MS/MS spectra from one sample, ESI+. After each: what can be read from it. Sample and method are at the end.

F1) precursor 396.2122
ions = {70.065: (14, "C4H8N+"), 72.081: (8, "C4H10N+"), 74.060: (39, "C3H8NO+"), 84.081: (15, "C5H10N+"), 86.096: (100, "C5H12N+"), 101.071: (13, "C4H9N2O+"), 120.080: (9, "C8H10N+"), 136.076: (22, "C8H10NO+"), 142.123: (18, "C8H16NO+"), 182.081: (25, "C9H12NO3+"), 187.144: (62, "C9H19N2O2+"), 215.139: (52, "C10H19N2O3+"), 283.128: (9, "C13H19N2O5+"), 396.212: (8, "C19H30N3O6+ precursor")}
Assignment: C19H30N3O6+; most likely C19H29N3O6 as [M+H]+. No structure assigned. Likely class: Polypeptides. Estimated probability 0.98. Elutes at 221 s.
Candidates for C19H29N3O6 [M+H]+, with the chance of each: Thr-Leu-Tyr, CC(C)CC(NC(=O)C(N)C(C)O)C(=O)NC(Cc1ccc(O)cc1)C(=O)O (0.27); Thr-Ile-Tyr, CCC(C)C(NC(=O)C(N)C(C)O)C(=O)NC(Cc1ccc(O)cc1)C(=O)O (0.11); none of these (0.62)

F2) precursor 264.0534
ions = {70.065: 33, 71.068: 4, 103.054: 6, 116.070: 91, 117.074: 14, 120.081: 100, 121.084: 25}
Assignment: Candidate ion formulas, none certain: C9H14NO6S+, score 0.65; C12H11ClN3O2+, score 0.17. Top candidate: [M+H]+ of C9H13NO6S. Under C9H14NO6S+: peaks explained: 120.081 C8H10N+, 116.070 C5H10NO2+, 103.054 C8H7+, 70.065 C4H8N+. Elutes at 224 s.

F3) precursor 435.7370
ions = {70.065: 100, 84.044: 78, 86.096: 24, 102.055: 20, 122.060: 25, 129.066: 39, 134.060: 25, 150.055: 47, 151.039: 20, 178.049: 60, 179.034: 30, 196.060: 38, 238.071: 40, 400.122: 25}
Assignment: Fragments with one fitting formula: 129.066 C5H9N2O2+, 122.060 C7H8NO+, 102.055 C4H8NO2+, 86.096 C5H12N+, 84.044 C4H6NO+, 70.065 C4H8N+. Elutes at 217 s.

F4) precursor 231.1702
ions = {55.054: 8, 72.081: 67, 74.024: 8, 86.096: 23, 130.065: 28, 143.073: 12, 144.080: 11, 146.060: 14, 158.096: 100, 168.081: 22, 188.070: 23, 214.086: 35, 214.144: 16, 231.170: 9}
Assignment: Composition C11H23N2O3+; not identified further. Some main peaks are unassigned, so the spectrum may be mixed. Elutes at 221 s.

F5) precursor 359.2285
ions = {70.065: (27, "C4H8N+"), 72.081: (99, "C4H10N+"), 83.060: (49, "C4H7N2+"), 84.044: (51, "C4H6NO+"), 84.081: (25, "C5H10N+"), 86.096: (100, "C5H12N+"), 116.070: (15, "C5H10NO2+"), 132.102: (78, "C6H14NO2+"), 138.091: (24, "C8H12NO+"), 182.129: (52, "C9H16N3O+"), 183.112: (46, "C9H15N2O2+"), 200.139: (29, "C9H18N3O2+"), 210.124: (19, "C10H16N3O2+"), 341.216: (49, "C16H29N4O4+ loss of H2O")}
Assignment: [M+H]+ of C16H30N4O5; a weak lead is Gln-Val-Leu, CC(C)CC(NC(=O)C(NC(=O)C(N)CCC(N)=O)C(C)C)C(=O)O or something close to it. Estimated probability 0.51. Elutes at 224 s.
Candidates for C16H30N4O5 [M+H]+, with the chance of each: Gln-Val-Leu, CC(C)CC(NC(=O)C(NC(=O)C(N)CCC(N)=O)C(C)C)C(=O)O (0.33); Gln-Val-Ile, CCC(C)C(NC(=O)C(NC(=O)C(N)CCC(N)=O)C(C)C)C(=O)O (0.12); none of these (0.55)

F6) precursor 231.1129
ions = {55.054: (12, "C4H7+"), 56.050: (8, "C3H6N+"), 72.081: (100, "C4H10N+"), 86.096: 25, 100.076: (15, "C5H10NO+"), 112.075: (4, "C6H10NO+"), 132.102: 7, 168.138: 9, 214.086: (22, "C13H12NO2+ loss of NH3"), 214.143: 27, 231.112: (19, "C13H15N2O2+ precursor")}
Assignment: [M+H]+ of C13H14N2O2, probably Tetrahydroharman-3-carboxylic acid, CC1NC(C(=O)O)Cc2c1[nH]c1ccccc21. This scan alone may not settle the call. Estimated probability 0.71. Elutes at 216 s.
Candidates for C13H14N2O2 [M+H]+, with the chance of each: Tetrahydroharman-3-carboxylic acid, CC1NC(C(=O)O)Cc2c1[nH]c1ccccc21 (0.71); CC1c2c([nH]c3ccccc23)CNC1C(=O)O (0.03); none of these (0.26)

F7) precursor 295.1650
ions = {84.044: (12, "C4H6NO+"), 84.081: (8, "C5H10N+"), 86.096: (18, "C5H12N+"), 107.049: (6, "C7H7O+"), 119.049: (15, "C8H7O+"), 120.081: (45, "C8H10N+"), 134.081: (9, "C5H12NO3+"), 136.062: 33, 136.076: (100, "C8H10NO+"), 150.077: 5, 162.041: 16, 166.086: (16, "C9H12NO2+"), 231.112: (8, "C13H15N2O2+ loss of C2H8O2"), 295.165: (14, "C15H23N2O4+ precursor")}
Assignment: Likely H-Tyr-Ile-OH, CCC(C)C(NC(=O)C(N)Cc1ccc(O)cc1)C(=O)O or a close isomer (C15H22N2O4, [M+H]+). Estimated probability 0.81. Elutes at 218 s.
Candidates for C15H22N2O4 [M+H]+, with the chance of each: H-Tyr-Leu-OH, CC(C)CC(NC(=O)C(N)Cc1ccc(O)cc1)C(=O)O (0.11); H-Tyr-Ile-OH, CCC(C)C(NC(=O)C(N)Cc1ccc(O)cc1)C(=O)O (0.07); none of these (0.82)

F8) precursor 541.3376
ions = {58.065: (5, "C3H8N+"), 84.081: (16, "C5H10N+"), 98.096: (7, "C6H12N+"), 107.049: (15, "C7H7O+"), 112.112: (34, "C7H14N+"), 129.138: (14, "C7H17N2+"), 148.052: 6, 151.075: (8, "C9H11O2+"), 155.118: (8, "C8H15N2O+"), 163.075: (18, "C10H11O2+"), 191.070: (95, "C11H11O3+"), 248.128: (12, "C14H18NO3+"), 377.254: (7, "C20H33N4O3+"), 541.337: (100, "C30H45N4O5+ precursor")}
Assignment: C30H45N4O5+; most likely C30H44N4O5 as [M+H]+. No structure assigned. Estimated probability 0.89. Elutes at 222 s.

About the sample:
Organism: Mus musculus
Mass spectrometer: Q Exactive
Preparation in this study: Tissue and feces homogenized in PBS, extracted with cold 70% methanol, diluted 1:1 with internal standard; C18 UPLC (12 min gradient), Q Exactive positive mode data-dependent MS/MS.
Extract: 70% methanol
Material: feces
Genotype: heterozygous Baat knockout
Title: BAAT knockout mouse metabolome
Keywords: Mouse, bile acid, BAAT
